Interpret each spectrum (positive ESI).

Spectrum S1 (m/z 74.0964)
• 44.049,24 C2H6N+
• 46.065,213 C2H8N+
• 49.128,20
• 50.725,25
• 56.049,26
• 60.059,17
• 64.555,18
• 67.439,17
• 70.081,17
• 74.096,999 precursor
Annotation: Ion formula C4H12N+; adduct and structure open. Possibly formed in the source. tR 49 s. CE 35.

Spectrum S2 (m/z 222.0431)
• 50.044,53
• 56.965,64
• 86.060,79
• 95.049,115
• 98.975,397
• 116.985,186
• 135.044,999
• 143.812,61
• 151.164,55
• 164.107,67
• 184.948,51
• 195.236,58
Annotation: Low-mass fragments fit 95.049 C6H7O+, 86.060 C4H8NO+. tR 49 s. CE 35.

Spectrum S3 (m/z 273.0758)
• 68.997,26
• 77.038,21
• 95.049,448 C6H7O+
• 107.049,966 C7H7O+
• 111.044,35
• 121.028,37
• 121.064,34
• 123.044,999 C7H7O2+
• 151.039,188 C8H7O3+
• 153.018,170 C7H5O4+
• 167.033,61 C8H7O4+
• 171.028,28
• 179.034,144 C9H7O4+
• 225.054,23
• 227.070,52 C14H11O3+
• 255.065,29
• 273.075,110 precursor
Annotation: Tentatively BIDD:ER0071, O=C1c2c(O)cc(O)cc2OCC1c1ccc(O)cc1 (C15H12O5, [M+H]+). Likely class: Isoflavonoids. tR 49 s. CE 35.
Candidates for C15H12O5 [M+H]+, with the chance of each: BIDD:ER0071, O=C1c2c(O)cc(O)cc2OCC1c1ccc(O)cc1 (0.51) | 6-Hydroxydihydrodaidzein, O=C1c2cc(O)c(O)cc2OCC1c1ccc(O)cc1 (0.18) | 8-Hydroxydihydrodaidzein, O=C1c2ccc(O)c(O)c2OCC1c1ccc(O)cc1 (0.05) | 7,8-dihydroxy-3-(4-hydroxyphenyl)-3,4-dihydrochromen-2-one, O=C1Oc2c(ccc(O)c2O)CC1c1ccc(O)cc1 (0.04) | something else (0.22)

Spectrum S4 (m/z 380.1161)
• 69.070,218 C5H9+
• 84.080,139 C5H10N+
• 86.096,278 C5H12N+
• 112.075,999 C6H10NO+
• 131.049,120 C9H7O+
• 141.069,268 C11H9+
• 149.059,120 C9H9O2+
• 169.064,683 C12H9O+
• 187.075,247 C12H11O2+
• 195.122,132
• 197.059,250 C13H9O2+
• 215.070,540 C13H11O3+
• 218.003,145 C11H6O3S+•
• 236.013,208 C11H8O4S+•
• 253.104,168 C17H17S+
• 277.104,306
• 300.159,317 C18H22NO3+
• 350.156,131
Annotation: Ion formula probably C18H22NO6S+. tR 50 s. CE 35.
Candidates for C18H21NO6S [M+H]+, with the chance of each: O=C(C=CC=CC=Cc1ccc(OS(=O)(=O)O)c(O)c1)N1CCCCC1 (in silico) (0.05) | O=C(C=CC=CC=Cc1ccc(O)c(OS(=O)(=O)O)c1)N1CCCCC1 (in silico) (0.05) | something else (0.90)

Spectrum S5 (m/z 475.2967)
• 57.070,224 C4H9+
• 251.046,999 C12H12O4P+
• 307.109,457 C16H20O4P+
• 363.171,464 C20H28O4P+
• 419.234,157 C24H36O4P+
• 475.296,28 precursor
Annotation: Tentatively bis(2,4-ditert-butylphenyl) hydrogen phosphate, CC(C)(C)c1ccc(OP(=O)(O)Oc2ccc(C(C)(C)C)cc2C(C)(C)C)c(C(C)(C)C)c1 (C28H43O4P, [M+H]+). Likely class: Organic phosphoric acids and derivatives. tR 51 s. CE 35.
Candidates for C28H43O4P [M+H]+, with the chance of each: bis(2,4-ditert-butylphenyl) hydrogen phosphate, CC(C)(C)c1ccc(OP(=O)(O)Oc2ccc(C(C)(C)C)cc2C(C)(C)C)c(C(C)(C)C)c1 (0.58) | something else (0.42)

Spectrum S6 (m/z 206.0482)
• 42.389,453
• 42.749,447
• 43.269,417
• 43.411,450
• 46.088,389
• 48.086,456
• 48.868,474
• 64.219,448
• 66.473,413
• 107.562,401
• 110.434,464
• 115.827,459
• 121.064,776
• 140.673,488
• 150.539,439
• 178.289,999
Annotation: Ion formula C7H12NO4S+; adduct and structure open. Another ion of the same compound would help confirm this. Some main peaks are unassigned, so the spectrum may be mixed. tR 51 s. CE 35.

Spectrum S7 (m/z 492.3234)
• 69.070,35
• 115.075,42
• 135.044,35
• 142.132,30
• 147.117,38
• 149.096,151 C10H13O+
• 201.045,39
• 251.046,999 C12H12O4P+
• 252.296,32
• 263.704,32
• 307.109,785 C16H20O4P+
• 334.896,31
• 363.171,797 C20H28O4P+
• 416.185,31
• 419.234,308 C24H36O4P+
• 432.993,34
• 475.296,212 C28H44O4P+
Annotation: Tentatively bis(2,4-ditert-butylphenyl) hydrogen phosphate, CC(C)(C)c1ccc(OP(=O)(O)Oc2ccc(C(C)(C)C)cc2C(C)(C)C)c(C(C)(C)C)c1 (C28H43O4P, [M+NH4]+). Likely class: Organic phosphoric acids and derivatives. tR 51 s. CE 35.
Candidates for C28H43O4P [M+NH4]+, with the chance of each: bis(2,4-ditert-butylphenyl) hydrogen phosphate, CC(C)(C)c1ccc(OP(=O)(O)Oc2ccc(C(C)(C)C)cc2C(C)(C)C)c(C(C)(C)C)c1 (0.62) | bis(2,6-ditert-butylphenyl) hydrogen phosphate, CC(C)(C)c1cccc(C(C)(C)C)c1OP(=O)(O)Oc1c(C(C)(C)C)cccc1C(C)(C)C (0.04) | bis(3,5-ditert-butylphenyl) hydrogen phosphate, CC(C)(C)c1cc(OP(=O)(O)Oc2cc(C(C)(C)C)cc(C(C)(C)C)c2)cc(C(C)(C)C)c1 (0.03) | something else (0.31)

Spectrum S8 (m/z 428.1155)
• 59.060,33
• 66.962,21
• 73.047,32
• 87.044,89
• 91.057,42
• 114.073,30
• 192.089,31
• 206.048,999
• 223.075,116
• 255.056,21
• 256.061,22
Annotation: Low-mass fragments fit 87.044 C4H7O2+. tR 51 s. CE 35.

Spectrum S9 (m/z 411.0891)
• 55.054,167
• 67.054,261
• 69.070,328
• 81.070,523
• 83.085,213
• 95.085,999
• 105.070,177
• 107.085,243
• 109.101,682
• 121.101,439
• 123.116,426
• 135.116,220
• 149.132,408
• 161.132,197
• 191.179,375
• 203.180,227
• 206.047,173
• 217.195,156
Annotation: Formula candidates: C14H23N2O8S2+, score 0.63. The first would be C14H22N2O8S2 as [M+H]+. Under C14H23N2O8S2+: fragments: 206.047 C7H12NO4S+, 191.179 C14H23+, 161.132 C12H17+, 149.132 C11H17+, 135.116 C10H15+, 123.116 C9H15+, 121.101 C9H13+, 109.101 C8H13+, 107.085 C8H11+, 105.070 C8H9+, 95.085 C7H11+, 83.085 C6H11+, 81.070 C6H9+, 69.070 C5H9+, 67.054 C5H7+, 55.054 C4H7+. tR 52 s. CE 35.

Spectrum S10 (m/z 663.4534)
• 147.117,32
• 251.046,66 C12H12O4P+
• 307.109,33
• 327.078,675 C18H16O4P+
• 383.140,852 C22H24O4P+
• 439.203,798 C26H32O4P+
• 495.265,999 C30H40O4P+
• 551.328,312 C34H48O4P+
• 607.390,340 C38H56O4P+
• 663.453,229 precursor
Annotation: Likely Tris(2,4-di-tert-butylphenyl)phosphate, CC(C)(C)c1ccc(OP(=O)(Oc2ccc(C(C)(C)C)cc2C(C)(C)C)Oc2ccc(C(C)(C)C)cc2C(C)(C)C)c(C(C)(C)C)c1 or a close isomer (C42H63O4P, [M+H]+). tR 53 s. CE 35.
Candidates for C42H63O4P [M+H]+, with the chance of each: Tris(2,4-di-tert-butylphenyl)phosphate, CC(C)(C)c1ccc(OP(=O)(Oc2ccc(C(C)(C)C)cc2C(C)(C)C)Oc2ccc(C(C)(C)C)cc2C(C)(C)C)c(C(C)(C)C)c1 (0.31) | tris(3,5-ditert-butylphenyl) phosphate, CC(C)(C)c1cc(OP(=O)(Oc2cc(C(C)(C)C)cc(C(C)(C)C)c2)Oc2cc(C(C)(C)C)cc(C(C)(C)C)c2)cc(C(C)(C)C)c1 (0.05) | tris[2-(2,4,4-trimethylpentan-2-yl)phenyl] phosphate, CC(C)(C)CC(C)(C)c1ccccc1OP(=O)(Oc1ccccc1C(C)(C)CC(C)(C)C)Oc1ccccc1C(C)(C)CC(C)(C)C (0.05) | something else (0.59)

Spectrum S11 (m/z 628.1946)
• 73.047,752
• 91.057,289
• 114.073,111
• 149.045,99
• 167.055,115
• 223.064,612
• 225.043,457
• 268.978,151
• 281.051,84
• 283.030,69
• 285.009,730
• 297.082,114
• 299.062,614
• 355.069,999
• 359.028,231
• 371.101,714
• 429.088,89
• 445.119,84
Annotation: Reads as siloxane background ion. tR 53 s. CE 35.

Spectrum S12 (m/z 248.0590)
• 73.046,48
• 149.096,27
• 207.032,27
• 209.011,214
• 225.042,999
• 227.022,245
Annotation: Reads as siloxane background ion. tR 54 s. CE 35.

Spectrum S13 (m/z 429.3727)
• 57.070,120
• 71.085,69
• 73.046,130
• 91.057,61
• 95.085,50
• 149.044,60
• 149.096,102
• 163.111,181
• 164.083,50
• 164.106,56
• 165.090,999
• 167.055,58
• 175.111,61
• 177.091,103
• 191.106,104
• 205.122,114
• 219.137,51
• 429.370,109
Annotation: Low-mass fragments fit 165.090 C10H13O2+, 164.106 C10H14NO+, 163.111 C11H15O+, 149.096 C10H13O+, 149.044 C5H9O5+, 95.085 C7H11+, 71.085 C5H11+, 57.070 C4H9+. tR 54 s. CE 35.

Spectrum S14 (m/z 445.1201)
• 57.070,95 C4H9+
• 69.070,113 C5H9+
• 73.047,999
• 83.085,72 C6H11+
• 91.057,455 C4H11S+
• 114.073,209
• 129.018,111 C3H7F2OS+
• 139.075,175 C8H11O2+
• 149.044,430
• 164.106,139 C10H14NO+
• 165.091,90 C10H13O2+
• 167.055,423
• 201.046,102
• 219.057,207 C11H8FN2O2+
• 225.043,204
• 245.072,160 C13H10FN2O2+
• 359.028,372
• 428.388,113
Annotation: Ion formula probably C23H20F3N2O2S+. Another ion of the same compound would help confirm this. tR 55 s. CE 35.

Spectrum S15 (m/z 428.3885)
• 57.070,78 C4H9+
• 71.085,45 C5H11+
• 73.047,95
• 149.096,63 C10H13O+
• 162.091,91 C10H12NO+
• 164.107,694 C10H14NO+
• 165.091,317
• 175.099,59
• 175.112,123 C12H15O+
• 176.107,110 C11H14NO+
• 187.112,56 C13H15O+
• 188.107,96 C12H14NO+
• 190.122,90 C12H16NO+
• 201.127,48 C14H17O+
• 202.123,193 C13H16NO+
• 203.130,294 C13H17NO+•
• 204.138,51 C13H18NO+
• 428.388,999 precursor
Annotation: Ion formula probably C29H50NO+. tR 55 s. CE 35.
Candidates, with the chance of each: Cc1c(C)c2c(c(C)c1O)CC(N)C(C)(CCCC(C)CCCC(C)CCCC(C)C)O2 as [M+H-H2O]+ (0.15) | Cc1c(C)c2c(c(C)c1ON)CCC(C)(CCCC(C)CCCC(C)CCCC(C)C)O2 as [M+H-H2O]+ (0.09) | Cc1c(C)c2c(c(C)c1NO)CCC(C)(CCCC(C)CCCC(C)CCCC(C)C)O2 as [M+H-H2O]+ (0.06) | Cc1c(C)c2c(c(CN)c1O)CCC(C)(CCCC(C)CCCC(C)CCCC(C)C)O2 as [M+H-H2O]+ (0.06) | CC1=C(C)C2=NC(C)(CCCC(C)CCCC(C)CCCC(C)C)CCC2=C(C)C1=O as [M+H]+ (0.04) | something else (0.60)

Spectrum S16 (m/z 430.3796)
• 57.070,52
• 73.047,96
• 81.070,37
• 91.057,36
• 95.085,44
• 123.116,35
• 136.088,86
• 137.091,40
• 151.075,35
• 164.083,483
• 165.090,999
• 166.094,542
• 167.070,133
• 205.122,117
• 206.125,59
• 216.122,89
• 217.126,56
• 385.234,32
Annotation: Low-mass fragments fit 167.070 C9H11O3+, 165.090 C10H13O2+, 57.070 C4H9+. tR 55 s. CE 35.

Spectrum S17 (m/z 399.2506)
• 55.054,369 C4H7+
• 57.070,834 C4H9+
• 59.049,61 C3H7O+
• 81.070,30
• 83.085,266 C6H11+
• 95.085,30
• 98.984,221 H4O4P+
• 101.096,181 C6H13O+
• 119.085,44 C9H11+
• 124.999,70 C2H6O4P+
• 143.010,129 C2H8O5P+
• 153.018,152
• 199.072,999 C6H16O5P+
• 218.002,57
• 236.013,63
• 259.029,24
• 299.161,277 C12H28O6P+
• 399.249,44 precursor
Annotation: Tentatively Tri(butoxyethyl)phosphate, CCCCOCCOP(=O)(OCCOCCCC)OCCOCCCC (C18H39O7P, [M+H]+). Likely class: Organic phosphoric acids and derivatives. tR 56 s. CE 35.
Candidates for C18H39O7P [M+H]+, with the chance of each: Tri(butoxyethyl)phosphate, CCCCOCCOP(=O)(OCCOCCCC)OCCOCCCC (0.54) | something else (0.46)

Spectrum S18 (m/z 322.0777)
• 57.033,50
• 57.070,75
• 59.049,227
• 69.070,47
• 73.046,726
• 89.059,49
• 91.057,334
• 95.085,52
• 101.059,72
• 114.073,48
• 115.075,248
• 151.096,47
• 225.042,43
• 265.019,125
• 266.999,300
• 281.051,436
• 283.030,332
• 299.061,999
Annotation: Low-mass fragments fit 115.075 C6H11O2+, 101.059 C5H9O2+, 95.085 C7H11+, 59.049 C3H7O+, 57.070 C4H9+, 57.033 C3H5O+. tR 56 s. CE 35.

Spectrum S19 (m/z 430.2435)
• 57.070,38
• 81.070,76 C6H9+
• 84.080,42 C5H10N+
• 99.044,56 C5H7O2+
• 102.091,45 C5H12NO+
• 115.039,79 C5H7O3+
• 123.116,140 C9H15+
• 136.088,57
• 137.096,37
• 159.065,144 C7H11O4+
• 163.111,39
• 164.083,354 C10H12O2+•
• 165.090,999 C10H13O2+
• 166.094,73
• 177.091,34
• 205.122,102 C13H17O2+
• 216.122,469 C10H18NO4+
• 430.243,54 precursor
Annotation: Tentatively COC(=O)CCC(=O)OCCN1C(C)(C)CC(OC(=O)CCC(=O)OC)CC1(C)C (C21H35NO8, [M+H]+). This spectrum alone may not be enough to confirm it. The spectrum may be mixed. tR 56 s. CE 35.
Candidates for C21H35NO8 [M+H]+, with the chance of each: COC(=O)CCC(=O)OCCN1C(C)(C)CC(OC(=O)CCC(=O)OC)CC1(C)C (0.52) | something else (0.48)

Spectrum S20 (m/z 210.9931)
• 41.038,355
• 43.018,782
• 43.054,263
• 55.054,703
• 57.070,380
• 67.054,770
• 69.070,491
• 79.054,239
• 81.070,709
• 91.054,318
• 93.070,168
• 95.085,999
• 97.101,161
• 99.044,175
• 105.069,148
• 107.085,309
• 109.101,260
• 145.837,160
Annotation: Not annotated. tR 56 s. CE 35.

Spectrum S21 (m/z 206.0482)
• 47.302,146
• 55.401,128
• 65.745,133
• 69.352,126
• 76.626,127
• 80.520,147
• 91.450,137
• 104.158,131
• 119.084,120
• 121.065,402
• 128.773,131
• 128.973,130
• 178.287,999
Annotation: Ion formula probably C7H12NO4S+. Another ion of the same compound would help confirm this. Some main peaks are unassigned, so the spectrum may be mixed. tR 56 s. CE 35.

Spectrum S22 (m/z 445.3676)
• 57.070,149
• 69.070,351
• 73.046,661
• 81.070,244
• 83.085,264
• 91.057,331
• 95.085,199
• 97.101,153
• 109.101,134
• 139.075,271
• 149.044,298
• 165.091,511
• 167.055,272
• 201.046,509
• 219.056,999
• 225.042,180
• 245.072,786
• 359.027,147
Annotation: Ion formula probably C29H49O3+. This spectrum alone may not be enough to confirm it. Some main peaks are unassigned, so the spectrum may be mixed. The spectrum may be mixed. tR 56 s. CE 35.

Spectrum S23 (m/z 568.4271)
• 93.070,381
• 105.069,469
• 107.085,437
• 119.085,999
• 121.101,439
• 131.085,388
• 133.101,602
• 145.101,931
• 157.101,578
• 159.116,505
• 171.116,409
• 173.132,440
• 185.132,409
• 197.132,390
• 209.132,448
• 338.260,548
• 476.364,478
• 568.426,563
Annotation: Low-mass fragments fit 173.132 C13H17+, 171.116 C13H15+, 159.116 C12H15+, 157.101 C12H13+, 145.101 C11H13+, 133.101 C10H13+, 131.085 C10H11+, 121.101 C9H13+, 119.085 C9H11+, 107.085 C8H11+, 105.069 C8H9+, 93.070 C7H9+. Formula candidates: C36H59NO2P+, score 0.14. tR 57 s. CE 35.

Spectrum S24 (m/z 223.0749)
• 43.018,999 C2H3O+
• 55.054,340 C4H7+
• 67.054,254 C5H7+
• 73.028,252 C3H5O2+
• 73.046,755
• 81.070,708 C6H9+
• 91.057,303 C4H11S+
• 93.069,446 C7H9+
• 95.049,249 C6H7O+
• 95.085,572 C7H11+
• 97.064,285 C6H9O+
• 105.069,303
• 107.085,600
• 109.064,268 C7H9O+
• 109.101,272
• 119.085,330
• 121.101,270
• 209.011,386
Annotation: Ion formula C7H15N2O4S+; adduct and structure open. A better scan would help confirm this. The spectrum may be mixed. tR 57 s. CE 35.

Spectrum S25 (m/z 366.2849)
• 55.054,31
• 57.033,86 C3H5O+
• 57.070,37
• 59.049,999 C3H7O+
• 69.070,40
• 81.070,24
• 83.085,36
• 85.064,27
• 87.044,32
• 87.080,34
• 97.064,91 C6H9O+
• 101.059,781 C5H9O2+
• 101.096,96 C6H13O+
• 115.075,287 C6H11O2+
• 117.091,84 C6H13O2+
• 157.122,41 C9H17O2+
• 159.137,74 C9H19O2+
• 190.086,30
Annotation: Ion formula probably C18H40NO6+. tR 57 s. CE 35.

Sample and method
Organism or sample type: Homo sapiens
Acquired on: Thermo Orbitrap Fusion Lumos Tribrid
Time: day 28 after CAR T infusion
Method: HILIC positive
Clinical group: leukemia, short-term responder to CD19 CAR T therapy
Material: bone marrow serum
Treatment: CD19 CAR T cell therapy
This injection: sample source: Bone marrow serum
Title: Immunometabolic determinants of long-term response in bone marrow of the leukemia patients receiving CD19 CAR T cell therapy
